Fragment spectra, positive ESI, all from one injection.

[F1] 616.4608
(57.0342,3);(59.0468,21);(59.0499,50) C3H7O+;(99.0804,6) C6H11O+;(101.0961,4) C6H13O+;(115.0749,10) C6H11O2+;(117.0904,100) C6H13O2+;(135.1018,3);(175.1322,32) C9H19O3+;(233.1741,11) C12H25O4+
Annotation: [M+NH4]+ of C30H62O11; best candidate, uncertain: PPG (10), CC(O)COC(C)COC(C)COC(C)COC(C)COC(C)COC(C)COC(C)COC(C)COC(C)CO. Class: Organooxygen compounds. Estimated probability 0.65. Eluted at 8.3 min.
Possible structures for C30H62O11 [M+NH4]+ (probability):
PPG (10), CC(O)COC(C)COC(C)COC(C)COC(C)COC(C)COC(C)COC(C)COC(C)COC(C)CO, p=0.65
CC(O)COC(C)COC(C)COC(C)COC(C)COCC(C)OCC(C)OCC(C)OCC(C)OCC(C)O, p=0.07
not listed, p=0.28

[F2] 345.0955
(95.0854,1);(107.0850,1) C8H11+;(121.1004,1);(145.1008,1);(147.0796,1);(161.0952,1);(171.1168,1);(173.1315,1);(187.1098,1);(203.1059,2);(215.1062,1);(266.0950,1);(267.1742,1);(271.1303,1);(281.0437,1) C16H9O5+ (C2H8O2 lost);(285.1472,1);(285.1836,1);(287.0535,1);(299.1639,1);(299.2001,1);(301.1767,1);(309.1859,1);(312.0618,4) C17H12O6+•;(315.0485,2) C16H11O7+ (C2H6 lost);(327.1575,1);(327.1944,3);(327.2302,1);(329.0645,3) C17H13O7+ (CH4 lost);(330.0722,20) C17H14O7+•;(345.0953,100) C18H17O7+ precursor
Annotation: [M+H]+ of C18H16O7; a weak lead is Penduletin, COc1cc2oc(-c3ccc(O)cc3)c(OC)c(=O)c2c(O)c1OC or something close to it. Class: Flavonoids. Estimated probability 0.57. Eluted at 8.3 min.

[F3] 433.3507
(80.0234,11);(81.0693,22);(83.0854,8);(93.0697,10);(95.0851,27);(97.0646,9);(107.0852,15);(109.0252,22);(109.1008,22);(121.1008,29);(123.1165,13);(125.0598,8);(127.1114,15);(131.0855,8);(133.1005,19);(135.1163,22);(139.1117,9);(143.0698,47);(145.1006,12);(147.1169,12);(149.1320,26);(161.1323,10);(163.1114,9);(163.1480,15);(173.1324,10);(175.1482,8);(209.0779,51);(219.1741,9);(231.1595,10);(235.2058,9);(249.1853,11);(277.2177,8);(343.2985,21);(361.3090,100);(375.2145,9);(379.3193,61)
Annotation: Losses from the precursor: 3 H2O to 379.3193. Fragments with one fitting formula: 173.1324 C13H17+, 163.1480 C12H19+, 163.1114 C11H15O+, 161.1323 C12H17+, 149.1320 C11H17+, 147.1169 C11H15+, 145.1006 C11H13+, 143.0698 C7H11O3+, 139.1117 C9H15O+, 135.1163 C10H15+, 133.1005 C10H13+, 131.0855 C10H11+, 127.1114 C8H15O+, 125.0598 C7H9O2+, 123.1165 C9H15+, 121.1008 C9H13+, 109.1008 C8H13+, 107.0852 C8H11+, 97.0646 C6H9O+, 95.0851 C7H11+, 93.0697 C7H9+, 83.0854 C6H11+, 81.0693 C6H9+. Eluted at 8.4 min.

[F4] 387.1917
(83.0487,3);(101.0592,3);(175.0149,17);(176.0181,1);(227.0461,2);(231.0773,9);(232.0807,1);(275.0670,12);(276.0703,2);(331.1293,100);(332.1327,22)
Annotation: Ion formula probably C21H27N2O5+. A better scan would help confirm this. Eluted at 8.4 min.

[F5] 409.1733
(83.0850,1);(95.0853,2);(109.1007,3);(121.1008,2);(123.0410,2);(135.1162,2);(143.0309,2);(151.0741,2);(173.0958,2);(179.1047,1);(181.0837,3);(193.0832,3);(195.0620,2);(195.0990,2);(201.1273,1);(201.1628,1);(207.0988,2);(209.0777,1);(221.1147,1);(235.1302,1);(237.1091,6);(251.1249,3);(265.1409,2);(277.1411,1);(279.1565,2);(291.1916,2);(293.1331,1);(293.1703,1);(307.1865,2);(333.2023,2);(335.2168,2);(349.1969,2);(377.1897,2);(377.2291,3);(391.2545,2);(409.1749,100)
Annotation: Fragments with one fitting formula: 135.1162 C10H15+, 121.1008 C9H13+, 109.1007 C8H13+, 95.0853 C7H11+, 83.0850 C6H11+. Eluted at 8.5 min.

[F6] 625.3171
(125.0958,1);(171.1010,1);(189.1116,4) C9H17O4+;(193.0830,1);(211.0934,44) C9H16NaO4+;(212.0967,4);(227.1271,13) C12H19O4+;(228.1308,1);(249.1088,3);(381.1856,1);(415.2317,5) C21H35O8+;(416.2353,1);(437.2131,100) C21H34NaO8+ (C9H16O4 lost);(438.2164,20);(439.2204,1);(455.2171,1);(625.3171,81) C30H50NaO12+ precursor
Annotation: Ion formula probably C30H50NaO12+. Eluted at 8.5 min.

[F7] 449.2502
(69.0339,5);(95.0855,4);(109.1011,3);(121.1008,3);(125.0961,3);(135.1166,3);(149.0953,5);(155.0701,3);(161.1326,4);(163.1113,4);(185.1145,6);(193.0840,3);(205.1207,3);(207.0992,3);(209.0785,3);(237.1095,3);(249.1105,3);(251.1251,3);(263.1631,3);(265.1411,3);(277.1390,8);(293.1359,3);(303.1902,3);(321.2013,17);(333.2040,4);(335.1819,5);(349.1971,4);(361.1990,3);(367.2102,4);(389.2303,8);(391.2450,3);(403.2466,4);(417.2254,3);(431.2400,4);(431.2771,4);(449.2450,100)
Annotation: Losses from the precursor: H2O to 431.2400. Fragments with one fitting formula: 163.1113 C11H15O+, 155.0701 C8H11O3+, 149.0953 C10H13O+, 135.1166 C10H15+, 125.0961 C8H13O+, 121.1008 C9H13+, 109.1011 C8H13+, 95.0855 C7H11+. Eluted at 8.5 min.

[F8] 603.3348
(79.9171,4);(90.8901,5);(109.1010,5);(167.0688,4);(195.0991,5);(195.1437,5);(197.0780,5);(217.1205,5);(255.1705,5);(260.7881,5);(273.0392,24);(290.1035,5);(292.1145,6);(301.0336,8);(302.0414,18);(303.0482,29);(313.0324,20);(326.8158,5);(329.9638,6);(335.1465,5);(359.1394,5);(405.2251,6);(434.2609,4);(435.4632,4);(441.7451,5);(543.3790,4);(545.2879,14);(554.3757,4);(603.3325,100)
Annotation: Ion formula probably C30H51O12+. A better scan would help confirm this. Eluted at 8.5 min.

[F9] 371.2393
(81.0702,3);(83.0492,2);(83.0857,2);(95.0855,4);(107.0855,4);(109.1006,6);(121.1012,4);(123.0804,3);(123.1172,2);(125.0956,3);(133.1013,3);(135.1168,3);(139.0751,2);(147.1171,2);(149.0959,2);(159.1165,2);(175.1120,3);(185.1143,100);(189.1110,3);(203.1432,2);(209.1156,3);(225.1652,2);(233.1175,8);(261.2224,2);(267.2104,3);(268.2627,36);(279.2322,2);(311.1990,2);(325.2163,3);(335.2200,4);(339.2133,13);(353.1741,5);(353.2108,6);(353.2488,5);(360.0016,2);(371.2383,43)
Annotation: Losses from the precursor: CH4O to 339.2133. Fragments with one fitting formula: 109.1006 C8H13+. Eluted at 8.6 min.

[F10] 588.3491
(232.1315,1);(275.1612,1) C15H24NaO3+;(278.1353,15) C13H21NNaO4+;(279.1390,2);(333.2025,7) C18H30NaO4+;(334.2070,1);(530.3069,31) C28H45NNaO7+ (C3H6O lost);(531.3103,9);(588.3486,100) C31H51NNaO8+ precursor
Annotation: Ion formula probably C31H51NNaO8+. Estimated probability 0.67. Eluted at 8.6 min.

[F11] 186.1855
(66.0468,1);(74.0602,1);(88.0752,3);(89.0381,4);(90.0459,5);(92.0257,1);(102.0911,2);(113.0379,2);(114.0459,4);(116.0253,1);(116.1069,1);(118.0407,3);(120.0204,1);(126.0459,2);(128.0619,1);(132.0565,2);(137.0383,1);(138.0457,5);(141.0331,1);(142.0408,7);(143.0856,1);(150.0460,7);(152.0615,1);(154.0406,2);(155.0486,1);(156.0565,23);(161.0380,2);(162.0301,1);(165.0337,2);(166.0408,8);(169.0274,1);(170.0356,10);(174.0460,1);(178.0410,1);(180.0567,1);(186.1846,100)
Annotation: Fragments with one fitting formula: 102.0911 C5H12NO+, 88.0752 C4H10NO+. Eluted at 8.6 min.

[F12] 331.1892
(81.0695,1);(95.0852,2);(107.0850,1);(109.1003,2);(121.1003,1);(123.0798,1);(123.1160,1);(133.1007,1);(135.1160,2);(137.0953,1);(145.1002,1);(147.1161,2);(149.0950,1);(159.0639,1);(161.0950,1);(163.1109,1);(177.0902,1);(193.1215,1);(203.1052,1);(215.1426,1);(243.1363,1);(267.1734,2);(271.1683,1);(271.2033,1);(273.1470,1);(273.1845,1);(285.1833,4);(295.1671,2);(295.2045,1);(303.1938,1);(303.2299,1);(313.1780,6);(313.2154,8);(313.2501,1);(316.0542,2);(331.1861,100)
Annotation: Losses from the precursor: H2O to 313.1780, 2 H2O to 295.1671, CH2O2 to 285.1833, CH2O2 + H2O to 267.1734. Fragments with one fitting formula: 163.1109 C11H15O+, 147.1161 C11H15+, 145.1002 C11H13+, 137.0953 C9H13O+, 135.1160 C10H15+, 133.1007 C10H13+, 123.1160 C9H15+, 123.0798 C8H11O+, 121.1003 C9H13+, 109.1003 C8H13+, 107.0850 C8H11+, 95.0852 C7H11+, 81.0695 C6H9+. Eluted at 8.6 min.

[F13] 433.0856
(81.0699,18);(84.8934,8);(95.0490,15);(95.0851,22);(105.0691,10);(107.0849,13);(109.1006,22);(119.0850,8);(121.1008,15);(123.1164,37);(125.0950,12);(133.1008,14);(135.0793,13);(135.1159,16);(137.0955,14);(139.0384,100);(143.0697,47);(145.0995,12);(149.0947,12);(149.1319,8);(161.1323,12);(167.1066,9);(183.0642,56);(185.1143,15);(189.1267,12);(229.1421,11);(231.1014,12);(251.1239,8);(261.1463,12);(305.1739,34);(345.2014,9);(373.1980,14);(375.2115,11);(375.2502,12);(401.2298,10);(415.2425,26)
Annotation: Fragments with one fitting formula: 167.1066 C10H15O2+, 161.1323 C12H17+, 149.1319 C11H17+, 143.0697 C7H11O3+, 139.0384 C7H7O3+, 137.0955 C9H13O+, 135.1159 C10H15+, 133.1008 C10H13+, 123.1164 C9H15+, 121.1008 C9H13+, 119.0850 C9H11+, 109.1006 C8H13+, 107.0849 C8H11+, 105.0691 C8H9+, 95.0851 C7H11+, 95.0490 C6H7O+, 81.0699 C6H9+. Eluted at 8.6 min.

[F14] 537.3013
(123.0410,2);(125.0952,2);(141.0904,2);(153.0902,3) C9H13O2+;(165.0885,2);(171.1016,2);(177.0885,2);(179.1042,2);(181.0828,2);(189.1115,4) C9H17O4+;(193.0829,2);(195.0975,2);(207.0982,2);(209.0773,2);(223.0942,2);(225.0708,2);(227.1268,2);(237.1077,2);(247.1671,2);(265.1398,2);(275.1602,2);(291.1558,3);(293.1728,2);(307.1868,3);(321.2022,9) C17H30NaO4+;(323.1458,2);(335.1815,2);(349.1991,3) C20H29O5+ (C7H17NaO4 lost);(363.2121,2);(393.1860,11) C19H30NaO7+ (C8H16O2 lost);(405.2227,3);(407.1991,2);(429.2590,4) C24H38NaO5+ (C3H8O4 lost);(447.2715,5);(519.2904,74) C27H44NaO8+ (H2O lost);(537.3038,100) C27H46NaO9+ precursor
Annotation: Ion C27H46NaO9+, likely [M+Na]+ of C27H46O9; structure open. Estimated probability 0.84. Eluted at 8.6 min.

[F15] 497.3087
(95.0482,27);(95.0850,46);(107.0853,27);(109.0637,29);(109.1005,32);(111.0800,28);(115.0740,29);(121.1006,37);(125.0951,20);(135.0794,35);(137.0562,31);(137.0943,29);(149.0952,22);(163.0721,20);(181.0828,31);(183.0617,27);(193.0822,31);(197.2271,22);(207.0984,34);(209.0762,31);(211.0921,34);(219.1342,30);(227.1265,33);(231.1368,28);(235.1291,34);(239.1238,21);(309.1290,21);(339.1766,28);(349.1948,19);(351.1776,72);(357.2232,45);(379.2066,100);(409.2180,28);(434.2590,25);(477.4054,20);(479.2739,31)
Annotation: Ion formula probably C27H45O8+. A better scan would help confirm this. Eluted at 8.6 min.

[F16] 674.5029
(56.9626,5);(58.0219,3);(59.0468,16);(59.0498,56) C3H7O+;(73.9846,3);(93.0132,3);(101.0960,6) C6H13O+;(111.9252,4);(115.0751,16) C6H11O2+;(117.0905,100) C6H13O2+;(135.1020,4) C6H15O3+;(175.1326,22) C9H19O3+;(184.0728,7);(207.1419,3);(214.1311,3);(233.1746,9) C12H25O4+;(282.9272,4);(291.3293,4);(330.0072,4);(398.9516,4);(447.4968,4);(475.9018,4);(599.7236,4)
Annotation: [M+NH4]+ of C33H68O12; best candidate, uncertain: PPG (11), CC(O)COC(C)COC(C)COC(C)COC(C)COC(C)COC(C)COC(C)COC(C)COC(C)COC(C)CO. Class: Organooxygen compounds. A better scan would help confirm this. Estimated probability 0.67. Eluted at 8.7 min.
Possible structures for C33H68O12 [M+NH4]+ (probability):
PPG (11), CC(O)COC(C)COC(C)COC(C)COC(C)COC(C)COC(C)COC(C)COC(C)COC(C)COC(C)CO, p=0.67
not listed, p=0.33

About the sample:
Source given for the study: environmental samples
Acquired on: LTQ Orbitrap Elite
Material: sea spray aerosol on filter
Data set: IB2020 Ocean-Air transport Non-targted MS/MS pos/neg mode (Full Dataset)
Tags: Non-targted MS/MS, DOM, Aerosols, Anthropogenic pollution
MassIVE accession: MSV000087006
